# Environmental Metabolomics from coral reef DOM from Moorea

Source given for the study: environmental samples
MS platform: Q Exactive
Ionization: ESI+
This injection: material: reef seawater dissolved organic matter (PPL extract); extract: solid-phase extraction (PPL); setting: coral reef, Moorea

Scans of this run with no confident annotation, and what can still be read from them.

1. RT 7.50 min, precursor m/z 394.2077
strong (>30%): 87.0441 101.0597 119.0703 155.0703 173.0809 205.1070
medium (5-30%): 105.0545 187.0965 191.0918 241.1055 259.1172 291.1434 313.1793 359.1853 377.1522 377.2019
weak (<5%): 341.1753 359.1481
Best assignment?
Fragments with one fitting formula: 173.0809 C8H13O4+, 155.0703 C8H11O3+, 119.0703 C5H11O3+, 105.0545 C4H9O3+, 101.0597 C5H9O2+, 87.0441 C4H7O2+.

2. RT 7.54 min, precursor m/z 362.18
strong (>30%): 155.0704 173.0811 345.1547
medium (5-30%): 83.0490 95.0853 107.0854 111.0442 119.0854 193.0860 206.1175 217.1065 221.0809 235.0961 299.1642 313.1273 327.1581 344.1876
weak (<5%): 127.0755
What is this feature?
Fragments with one fitting formula: 173.0811 C8H13O4+, 155.0704 C8H11O3+, 119.0854 C9H11+, 111.0442 C6H7O2+, 107.0854 C8H11+, 95.0853 C7H11+, 83.0490 C5H7O+.

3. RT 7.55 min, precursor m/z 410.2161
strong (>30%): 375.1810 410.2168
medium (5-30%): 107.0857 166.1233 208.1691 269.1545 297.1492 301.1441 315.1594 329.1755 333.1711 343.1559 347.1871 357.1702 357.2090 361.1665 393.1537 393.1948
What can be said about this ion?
Fragments with one fitting formula: 166.1233 C10H16NO+, 107.0857 C8H11+.

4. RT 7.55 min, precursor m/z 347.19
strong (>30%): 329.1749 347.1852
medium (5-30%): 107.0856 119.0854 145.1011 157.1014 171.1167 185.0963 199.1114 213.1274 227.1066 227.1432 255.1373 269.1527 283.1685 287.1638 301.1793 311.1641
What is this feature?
Probably not a sample metabolite as such: calcium adduct ion, CaC16H34NO2Cl+. Estimated probability 0.62.

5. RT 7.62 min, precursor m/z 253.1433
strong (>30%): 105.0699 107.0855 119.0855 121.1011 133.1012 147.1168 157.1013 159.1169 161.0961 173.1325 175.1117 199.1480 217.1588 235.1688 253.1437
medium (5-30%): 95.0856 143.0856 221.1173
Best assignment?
Fragments with one fitting formula: 173.1325 C13H17+, 159.1169 C12H15+, 147.1168 C11H15+, 133.1012 C10H13+, 121.1011 C9H13+, 119.0855 C9H11+, 107.0855 C8H11+, 105.0699 C8H9+, 95.0856 C7H11+.

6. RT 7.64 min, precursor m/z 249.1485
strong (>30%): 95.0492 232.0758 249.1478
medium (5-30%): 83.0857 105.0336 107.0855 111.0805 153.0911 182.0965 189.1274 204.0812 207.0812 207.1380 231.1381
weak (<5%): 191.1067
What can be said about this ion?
Fragments with one fitting formula: 111.0805 C7H11O+, 107.0855 C8H11+, 95.0492 C6H7O+, 83.0857 C6H11+.

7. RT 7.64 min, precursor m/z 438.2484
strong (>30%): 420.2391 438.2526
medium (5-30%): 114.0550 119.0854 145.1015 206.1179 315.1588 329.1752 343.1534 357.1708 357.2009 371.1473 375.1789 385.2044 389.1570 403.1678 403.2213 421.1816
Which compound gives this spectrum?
Fragments with one fitting formula: 145.1015 C11H13+, 119.0854 C9H11+, 114.0550 C5H8NO2+.

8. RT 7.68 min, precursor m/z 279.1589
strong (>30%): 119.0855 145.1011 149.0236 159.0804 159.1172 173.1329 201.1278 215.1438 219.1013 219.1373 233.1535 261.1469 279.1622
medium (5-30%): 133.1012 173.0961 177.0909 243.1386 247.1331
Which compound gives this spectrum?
Fragments with one fitting formula: 173.1329 C13H17+, 159.1172 C12H15+, 145.1011 C11H13+, 133.1012 C10H13+, 119.0855 C9H11+.

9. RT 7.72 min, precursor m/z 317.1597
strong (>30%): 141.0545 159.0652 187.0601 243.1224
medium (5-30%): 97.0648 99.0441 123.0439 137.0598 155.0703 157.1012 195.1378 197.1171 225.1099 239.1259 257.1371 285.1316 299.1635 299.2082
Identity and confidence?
Fragments with one fitting formula: 159.0652 C7H11O4+, 155.0703 C8H11O3+, 141.0545 C7H9O3+, 123.0439 C7H7O2+, 99.0441 C5H7O2+, 97.0648 C6H9O+.

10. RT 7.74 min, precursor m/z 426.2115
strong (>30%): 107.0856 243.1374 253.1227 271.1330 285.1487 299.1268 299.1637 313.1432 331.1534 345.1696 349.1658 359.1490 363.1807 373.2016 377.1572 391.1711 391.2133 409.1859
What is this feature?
Fragments with one fitting formula: 107.0856 C8H11+.

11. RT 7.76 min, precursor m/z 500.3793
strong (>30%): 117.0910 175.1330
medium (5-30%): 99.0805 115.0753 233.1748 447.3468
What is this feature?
Fragments with one fitting formula: 117.0910 C6H13O2+, 115.0753 C6H11O2+, 99.0805 C6H11O+.

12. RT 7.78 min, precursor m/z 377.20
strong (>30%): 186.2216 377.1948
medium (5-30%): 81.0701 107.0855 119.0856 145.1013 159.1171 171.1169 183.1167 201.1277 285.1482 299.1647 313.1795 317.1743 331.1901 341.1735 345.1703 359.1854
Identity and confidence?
Fragments with one fitting formula: 171.1169 C13H15+, 159.1171 C12H15+, 145.1013 C11H13+, 119.0856 C9H11+, 107.0855 C8H11+, 81.0701 C6H9+.

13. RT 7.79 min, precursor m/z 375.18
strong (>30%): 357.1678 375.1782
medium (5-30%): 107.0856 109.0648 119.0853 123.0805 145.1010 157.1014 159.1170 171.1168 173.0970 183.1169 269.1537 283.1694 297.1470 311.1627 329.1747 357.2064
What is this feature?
Fragments with one fitting formula: 171.1168 C13H15+, 159.1170 C12H15+, 157.1014 C12H13+, 145.1010 C11H13+, 123.0805 C8H11O+, 119.0853 C9H11+, 109.0648 C7H9O+, 107.0856 C8H11+.

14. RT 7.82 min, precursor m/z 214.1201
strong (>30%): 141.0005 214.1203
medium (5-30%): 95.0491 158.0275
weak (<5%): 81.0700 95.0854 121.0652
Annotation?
Fragments with one fitting formula: 121.0652 C8H9O+, 95.0491 C6H7O+.

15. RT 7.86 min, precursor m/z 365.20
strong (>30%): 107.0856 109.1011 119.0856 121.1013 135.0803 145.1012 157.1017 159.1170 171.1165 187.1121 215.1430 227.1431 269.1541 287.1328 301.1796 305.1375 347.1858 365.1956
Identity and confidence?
Probably not a sample metabolite as such: calcium adduct ion, CaC16H36NO3Cl+. This scan alone may not settle the call. Estimated probability 0.69.

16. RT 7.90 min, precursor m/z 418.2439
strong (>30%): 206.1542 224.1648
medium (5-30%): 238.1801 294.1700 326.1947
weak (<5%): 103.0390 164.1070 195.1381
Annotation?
No confident match or formula.

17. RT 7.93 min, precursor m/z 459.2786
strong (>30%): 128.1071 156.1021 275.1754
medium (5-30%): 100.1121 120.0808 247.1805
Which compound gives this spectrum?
Fragments with one fitting formula: 156.1021 C8H14NO2+, 128.1071 C7H14NO+, 120.0808 C8H10N+, 100.1121 C6H14N+.

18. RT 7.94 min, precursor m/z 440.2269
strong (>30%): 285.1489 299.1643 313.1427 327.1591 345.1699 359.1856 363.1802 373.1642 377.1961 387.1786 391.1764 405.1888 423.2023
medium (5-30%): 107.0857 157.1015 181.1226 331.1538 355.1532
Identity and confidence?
Fragments with one fitting formula: 157.1015 C12H13+, 107.0857 C8H11+.

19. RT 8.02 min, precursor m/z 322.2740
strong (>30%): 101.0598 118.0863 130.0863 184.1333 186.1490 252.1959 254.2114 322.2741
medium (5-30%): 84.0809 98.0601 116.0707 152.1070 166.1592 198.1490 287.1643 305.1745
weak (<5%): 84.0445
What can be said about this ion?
Fragments with one fitting formula: 166.1592 C11H20N+, 152.1070 C9H14NO+, 130.0863 C6H12NO2+, 118.0863 C5H12NO2+, 116.0707 C5H10NO2+, 101.0598 C5H9O2+, 98.0601 C5H8NO+, 84.0809 C5H10N+.

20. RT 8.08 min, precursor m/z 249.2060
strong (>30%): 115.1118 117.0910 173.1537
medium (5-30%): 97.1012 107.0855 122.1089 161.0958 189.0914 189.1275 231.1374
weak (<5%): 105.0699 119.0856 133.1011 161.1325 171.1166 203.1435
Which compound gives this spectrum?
Fragments with one fitting formula: 173.1537 C10H21O2+, 117.0910 C6H13O2+, 115.1118 C7H15O+.

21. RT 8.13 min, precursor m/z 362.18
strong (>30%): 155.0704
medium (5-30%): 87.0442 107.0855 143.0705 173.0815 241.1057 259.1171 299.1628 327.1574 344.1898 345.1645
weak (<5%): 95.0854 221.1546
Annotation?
Fragments with one fitting formula: 155.0704 C8H11O3+, 143.0705 C7H11O3+, 107.0855 C8H11+, 87.0442 C4H7O2+.

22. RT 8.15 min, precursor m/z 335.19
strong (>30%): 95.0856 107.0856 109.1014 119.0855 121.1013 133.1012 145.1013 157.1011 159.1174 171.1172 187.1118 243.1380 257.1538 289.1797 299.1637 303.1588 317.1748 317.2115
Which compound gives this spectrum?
Probably not a sample metabolite as such: calcium adduct ion, CaC18H31O3+. Estimated probability 0.54.

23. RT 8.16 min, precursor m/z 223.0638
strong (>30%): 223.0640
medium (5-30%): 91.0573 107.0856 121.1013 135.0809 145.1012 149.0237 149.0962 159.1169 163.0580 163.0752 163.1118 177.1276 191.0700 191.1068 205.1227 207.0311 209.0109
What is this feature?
Fragments with one fitting formula: 135.0809 C9H11O+, 107.0856 C8H11+.

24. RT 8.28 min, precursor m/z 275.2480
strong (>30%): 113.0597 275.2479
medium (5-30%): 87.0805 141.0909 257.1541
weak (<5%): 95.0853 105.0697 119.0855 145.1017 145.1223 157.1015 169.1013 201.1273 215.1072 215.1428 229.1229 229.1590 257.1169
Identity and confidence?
Fragments with one fitting formula: 145.1017 C11H13+, 119.0855 C9H11+, 105.0697 C8H9+, 95.0853 C7H11+.

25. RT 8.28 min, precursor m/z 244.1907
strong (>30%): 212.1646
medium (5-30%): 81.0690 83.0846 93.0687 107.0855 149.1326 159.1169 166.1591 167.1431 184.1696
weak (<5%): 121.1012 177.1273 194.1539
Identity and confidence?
Fragments with one fitting formula: 167.1431 C11H19O+, 166.1591 C11H20N+.
